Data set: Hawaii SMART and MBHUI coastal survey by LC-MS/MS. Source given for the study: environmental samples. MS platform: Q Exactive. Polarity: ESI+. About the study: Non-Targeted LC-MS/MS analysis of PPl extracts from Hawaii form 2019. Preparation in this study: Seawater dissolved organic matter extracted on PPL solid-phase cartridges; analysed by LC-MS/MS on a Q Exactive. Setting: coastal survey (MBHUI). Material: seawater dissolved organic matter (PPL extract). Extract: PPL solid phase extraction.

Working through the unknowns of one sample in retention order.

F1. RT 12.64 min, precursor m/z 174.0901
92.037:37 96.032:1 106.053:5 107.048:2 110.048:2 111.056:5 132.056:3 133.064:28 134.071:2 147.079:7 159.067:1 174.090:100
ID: Precursor loses HCN to 147.079. Small ions: 134.071 C7H8N3+, 132.056 C7H6N3+. No confident formula. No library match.

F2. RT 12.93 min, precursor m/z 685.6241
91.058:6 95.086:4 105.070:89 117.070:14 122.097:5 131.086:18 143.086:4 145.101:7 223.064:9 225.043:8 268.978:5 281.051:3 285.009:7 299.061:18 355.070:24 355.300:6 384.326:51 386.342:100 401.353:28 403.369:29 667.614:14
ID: C44H81N2O3+; most likely C44H80N2O3 as [M+H]+. No structure assigned.

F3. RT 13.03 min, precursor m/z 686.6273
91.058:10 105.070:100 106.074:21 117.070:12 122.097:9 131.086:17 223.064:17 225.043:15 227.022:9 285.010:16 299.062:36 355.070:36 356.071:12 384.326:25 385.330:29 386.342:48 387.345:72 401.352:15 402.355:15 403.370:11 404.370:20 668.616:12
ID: Best ion formula, uncertain: C44H81N2O3+. The selected precursor is its M+1 isotope peak.

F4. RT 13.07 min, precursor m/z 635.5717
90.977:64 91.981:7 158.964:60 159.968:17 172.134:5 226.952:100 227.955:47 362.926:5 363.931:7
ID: Reads as inorganic or metal-containing ion.

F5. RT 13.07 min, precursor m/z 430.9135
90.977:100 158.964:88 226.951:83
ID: Reads as salt cluster ion (C6H6O12Na7+).

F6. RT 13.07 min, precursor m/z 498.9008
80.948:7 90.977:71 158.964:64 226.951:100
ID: Reads as salt cluster ion (C7H3O10F6Na6+).

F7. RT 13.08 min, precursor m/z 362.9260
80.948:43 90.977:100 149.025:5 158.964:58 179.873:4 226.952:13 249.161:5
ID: Reads as inorganic or metal-containing ion.

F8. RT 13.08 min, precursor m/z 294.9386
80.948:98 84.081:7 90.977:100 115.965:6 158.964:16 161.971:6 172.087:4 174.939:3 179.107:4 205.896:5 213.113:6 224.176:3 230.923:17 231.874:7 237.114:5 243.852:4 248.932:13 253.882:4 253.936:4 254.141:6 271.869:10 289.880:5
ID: Reads as inorganic or metal-containing ion.

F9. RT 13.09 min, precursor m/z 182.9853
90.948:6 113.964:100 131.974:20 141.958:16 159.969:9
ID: Reads as inorganic or metal-containing ion.

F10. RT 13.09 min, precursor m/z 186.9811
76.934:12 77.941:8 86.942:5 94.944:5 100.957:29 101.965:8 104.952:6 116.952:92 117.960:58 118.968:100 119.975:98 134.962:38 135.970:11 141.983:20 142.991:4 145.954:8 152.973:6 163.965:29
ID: Reads as inorganic or metal-containing ion.

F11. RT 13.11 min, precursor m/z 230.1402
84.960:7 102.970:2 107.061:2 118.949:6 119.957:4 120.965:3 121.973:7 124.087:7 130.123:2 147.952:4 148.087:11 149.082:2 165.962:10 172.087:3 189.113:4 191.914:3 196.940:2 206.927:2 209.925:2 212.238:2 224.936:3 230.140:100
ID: Best ion formula, uncertain: C12H16N5+. This spectrum alone may not be enough to confirm it.

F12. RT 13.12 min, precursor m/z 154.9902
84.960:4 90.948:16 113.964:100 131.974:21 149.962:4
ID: Reads as inorganic or metal-containing ion.

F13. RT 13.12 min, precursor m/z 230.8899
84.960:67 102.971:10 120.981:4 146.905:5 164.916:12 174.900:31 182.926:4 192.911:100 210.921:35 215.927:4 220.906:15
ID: Reads as inorganic or metal-containing ion.

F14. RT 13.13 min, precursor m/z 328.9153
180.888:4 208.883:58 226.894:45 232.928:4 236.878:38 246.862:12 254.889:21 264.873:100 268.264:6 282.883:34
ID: Reads as inorganic or metal-containing ion.

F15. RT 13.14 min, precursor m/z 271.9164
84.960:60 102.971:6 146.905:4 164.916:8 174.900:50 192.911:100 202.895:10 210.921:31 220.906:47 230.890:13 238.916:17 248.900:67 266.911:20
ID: Reads as inorganic or metal-containing ion.

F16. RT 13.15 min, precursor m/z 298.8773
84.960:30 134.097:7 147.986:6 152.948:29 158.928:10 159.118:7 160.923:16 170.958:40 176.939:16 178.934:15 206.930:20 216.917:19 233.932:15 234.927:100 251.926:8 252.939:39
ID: Reads as inorganic or metal-containing ion.

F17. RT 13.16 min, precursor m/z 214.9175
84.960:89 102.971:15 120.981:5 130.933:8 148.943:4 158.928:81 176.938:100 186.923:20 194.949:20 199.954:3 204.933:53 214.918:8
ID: Reads as inorganic or metal-containing ion.

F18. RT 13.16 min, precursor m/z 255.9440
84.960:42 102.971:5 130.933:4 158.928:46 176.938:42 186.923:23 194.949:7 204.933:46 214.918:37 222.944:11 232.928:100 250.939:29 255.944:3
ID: Reads as inorganic or metal-containing ion.

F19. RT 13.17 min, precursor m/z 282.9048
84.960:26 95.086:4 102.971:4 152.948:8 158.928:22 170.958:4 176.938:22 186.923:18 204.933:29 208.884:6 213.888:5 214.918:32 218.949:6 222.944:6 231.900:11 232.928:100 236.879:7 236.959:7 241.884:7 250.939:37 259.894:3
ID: Reads as inorganic or metal-containing ion.

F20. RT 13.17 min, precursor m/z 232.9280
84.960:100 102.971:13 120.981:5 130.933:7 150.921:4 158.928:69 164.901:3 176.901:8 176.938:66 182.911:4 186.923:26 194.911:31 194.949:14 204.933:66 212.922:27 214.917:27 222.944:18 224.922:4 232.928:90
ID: Reads as inorganic or metal-containing ion.

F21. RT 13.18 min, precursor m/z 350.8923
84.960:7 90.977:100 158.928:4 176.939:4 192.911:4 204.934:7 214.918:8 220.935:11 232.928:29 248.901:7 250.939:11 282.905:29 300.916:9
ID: Reads as inorganic or metal-containing ion.

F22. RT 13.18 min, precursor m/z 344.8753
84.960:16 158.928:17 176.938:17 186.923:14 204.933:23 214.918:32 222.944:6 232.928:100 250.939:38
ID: Reads as inorganic or metal-containing ion.
